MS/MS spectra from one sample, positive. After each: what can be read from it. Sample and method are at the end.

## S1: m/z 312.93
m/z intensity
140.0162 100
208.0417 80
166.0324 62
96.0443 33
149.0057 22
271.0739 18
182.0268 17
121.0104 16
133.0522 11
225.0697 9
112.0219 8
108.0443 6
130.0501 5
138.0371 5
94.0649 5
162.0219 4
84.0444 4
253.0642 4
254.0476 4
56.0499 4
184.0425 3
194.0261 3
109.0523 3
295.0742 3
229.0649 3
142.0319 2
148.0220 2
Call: Low-mass fragments fit 108.0443 C6H6NO+, 96.0443 C5H6NO+. RT 469 s.

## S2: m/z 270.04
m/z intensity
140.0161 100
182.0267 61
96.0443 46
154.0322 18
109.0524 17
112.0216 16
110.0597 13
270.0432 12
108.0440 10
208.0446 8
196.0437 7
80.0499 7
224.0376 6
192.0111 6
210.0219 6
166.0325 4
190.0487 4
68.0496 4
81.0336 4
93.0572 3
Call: No confident match or formula. RT 471 s.

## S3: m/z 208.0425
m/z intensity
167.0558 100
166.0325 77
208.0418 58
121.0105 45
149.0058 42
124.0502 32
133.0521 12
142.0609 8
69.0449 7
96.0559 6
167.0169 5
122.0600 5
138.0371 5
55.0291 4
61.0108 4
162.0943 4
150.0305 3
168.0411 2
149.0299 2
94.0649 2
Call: Not annotated. RT 470 s.

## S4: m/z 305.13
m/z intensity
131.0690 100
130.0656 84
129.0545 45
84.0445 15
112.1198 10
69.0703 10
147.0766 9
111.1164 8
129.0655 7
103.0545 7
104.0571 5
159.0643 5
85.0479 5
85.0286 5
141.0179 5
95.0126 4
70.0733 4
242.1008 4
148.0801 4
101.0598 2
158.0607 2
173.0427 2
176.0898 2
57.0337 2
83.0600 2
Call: Low-mass fragments fit 147.0766 C5H11N2O3+, 130.0656 C9H8N+, 129.0655 C5H9N2O2+, 111.1164 C8H15+, 103.0545 C8H7+, 84.0445 C4H6NO+, 69.0703 C5H9+. Commonly read as 130.0656 (indole methylene), 84.0445 (glutamate or glutamine fragment), though other structures fit. RT 472 s.

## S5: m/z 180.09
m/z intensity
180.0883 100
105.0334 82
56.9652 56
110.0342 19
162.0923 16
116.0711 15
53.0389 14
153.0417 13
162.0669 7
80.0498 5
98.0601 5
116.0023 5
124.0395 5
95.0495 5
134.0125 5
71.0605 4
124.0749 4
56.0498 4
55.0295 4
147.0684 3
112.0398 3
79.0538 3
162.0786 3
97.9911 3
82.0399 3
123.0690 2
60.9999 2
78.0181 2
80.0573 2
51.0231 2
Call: Low-mass fragments fit 124.0395 C6H6NO2+, 71.0605 C3H7N2+. RT 469 s.

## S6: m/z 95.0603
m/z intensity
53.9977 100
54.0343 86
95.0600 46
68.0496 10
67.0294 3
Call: Low-mass fragments fit 68.0496 C4H6N+, 54.0343 C3H4N+. RT 474 s.

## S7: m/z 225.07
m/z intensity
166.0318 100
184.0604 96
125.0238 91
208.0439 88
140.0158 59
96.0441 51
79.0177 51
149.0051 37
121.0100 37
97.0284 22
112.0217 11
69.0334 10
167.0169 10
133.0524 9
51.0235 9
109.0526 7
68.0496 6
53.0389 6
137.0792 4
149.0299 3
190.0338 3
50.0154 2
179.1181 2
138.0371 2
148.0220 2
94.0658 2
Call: Low-mass fragments fit 97.0284 C5H5O2+, 96.0441 C5H6NO+, 79.0177 C5H3O+, 69.0334 C4H5O+, 68.0496 C4H6N+, 53.0389 C4H5+, 51.0235 C4H3+. RT 471 s.

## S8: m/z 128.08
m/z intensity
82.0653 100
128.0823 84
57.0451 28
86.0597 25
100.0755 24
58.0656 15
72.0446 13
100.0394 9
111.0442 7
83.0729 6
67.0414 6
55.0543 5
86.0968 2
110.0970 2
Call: Low-mass fragments fit 100.0755 C5H10NO+, 86.0597 C4H8NO+, 82.0653 C5H8N+, 58.0656 C3H8N+, 55.0543 C4H7+. RT 471 s.

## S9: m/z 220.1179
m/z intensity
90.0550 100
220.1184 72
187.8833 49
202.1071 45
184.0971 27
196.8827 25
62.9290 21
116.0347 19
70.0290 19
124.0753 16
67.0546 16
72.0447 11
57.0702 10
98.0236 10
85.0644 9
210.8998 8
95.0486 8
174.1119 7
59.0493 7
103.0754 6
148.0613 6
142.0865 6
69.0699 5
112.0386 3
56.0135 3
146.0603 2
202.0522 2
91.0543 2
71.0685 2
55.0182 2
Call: Low-mass fragments fit 148.0613 C6H6N5+, 142.0865 C7H12NO2+, 116.0347 C4H6NO3+, 103.0754 C5H11O2+, 90.0550 C3H8NO2+, 85.0644 C5H9O+, 72.0447 C3H6NO+, 70.0290 C3H4NO+, 69.0699 C5H9+, 67.0546 C5H7+, 59.0493 C3H7O+, 57.0702 C4H9+. RT 475 s.

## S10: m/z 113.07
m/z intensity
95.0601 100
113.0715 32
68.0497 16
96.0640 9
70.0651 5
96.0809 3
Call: Low-mass fragments fit 95.0601 C5H7N2+, 68.0497 C4H6N+. RT 472 s.

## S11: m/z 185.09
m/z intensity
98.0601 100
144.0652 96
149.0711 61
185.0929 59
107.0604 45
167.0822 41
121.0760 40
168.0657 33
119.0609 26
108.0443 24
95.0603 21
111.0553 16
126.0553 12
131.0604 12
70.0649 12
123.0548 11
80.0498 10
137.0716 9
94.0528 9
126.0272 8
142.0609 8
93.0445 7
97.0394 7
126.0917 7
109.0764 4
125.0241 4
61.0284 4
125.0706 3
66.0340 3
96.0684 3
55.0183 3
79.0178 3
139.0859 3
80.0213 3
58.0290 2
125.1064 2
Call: Low-mass fragments fit 144.0652 C6H10NO3+, 142.0609 C5H8N3O2+, 123.0548 C6H7N2O+, 111.0553 C5H7N2O+, 97.0394 C4H5N2O+, 95.0603 C5H7N2+, 93.0445 C5H5N2+, 70.0649 C4H8N+. RT 473 s.

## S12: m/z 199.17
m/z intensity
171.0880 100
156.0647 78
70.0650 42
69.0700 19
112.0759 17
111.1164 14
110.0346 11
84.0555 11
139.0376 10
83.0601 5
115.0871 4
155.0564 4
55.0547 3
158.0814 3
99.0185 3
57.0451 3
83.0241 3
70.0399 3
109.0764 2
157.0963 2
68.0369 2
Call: Low-mass fragments fit 111.1164 C8H15+, 69.0700 C5H9+. RT 472 s.

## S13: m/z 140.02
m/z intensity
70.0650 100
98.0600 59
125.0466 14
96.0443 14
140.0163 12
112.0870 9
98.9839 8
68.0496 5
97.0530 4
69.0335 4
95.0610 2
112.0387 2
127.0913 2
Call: No annotation. RT 473 s.

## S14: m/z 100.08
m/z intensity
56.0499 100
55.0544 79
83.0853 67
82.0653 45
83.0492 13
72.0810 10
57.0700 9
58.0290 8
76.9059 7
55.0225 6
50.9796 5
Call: Unknown. RT 472 s.

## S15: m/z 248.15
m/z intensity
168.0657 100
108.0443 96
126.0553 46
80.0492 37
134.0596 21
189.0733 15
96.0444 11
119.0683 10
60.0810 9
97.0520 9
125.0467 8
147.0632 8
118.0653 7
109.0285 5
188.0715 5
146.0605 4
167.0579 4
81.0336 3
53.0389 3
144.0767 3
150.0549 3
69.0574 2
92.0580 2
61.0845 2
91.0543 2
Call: Low-mass fragments fit 60.0810 C3H10N+. RT 473 s.

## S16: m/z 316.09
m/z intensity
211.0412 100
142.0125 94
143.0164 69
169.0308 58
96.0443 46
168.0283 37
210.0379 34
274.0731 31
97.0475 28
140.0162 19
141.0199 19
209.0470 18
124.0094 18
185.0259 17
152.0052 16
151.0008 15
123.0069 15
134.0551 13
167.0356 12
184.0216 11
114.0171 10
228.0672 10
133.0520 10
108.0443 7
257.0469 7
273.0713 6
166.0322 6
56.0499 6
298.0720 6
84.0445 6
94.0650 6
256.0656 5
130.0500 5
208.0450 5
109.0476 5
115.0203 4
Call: Low-mass fragments fit 130.0500 C5H8NO3+, 108.0443 C6H6NO+, 96.0443 C5H6NO+, 94.0650 C6H8N+, 84.0445 C4H6NO+, 56.0499 C3H6N+. RT 470 s.

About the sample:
Source: Homo sapiens
MS platform: Q Exactive
Sample: extract: chloroform/methanol/water (1:3:1); material: urine; clinical group: resistant hypertension patients; method: pHILIC, Q Exactive, positive mode MS/MS; smoking: NonSmoker
Study: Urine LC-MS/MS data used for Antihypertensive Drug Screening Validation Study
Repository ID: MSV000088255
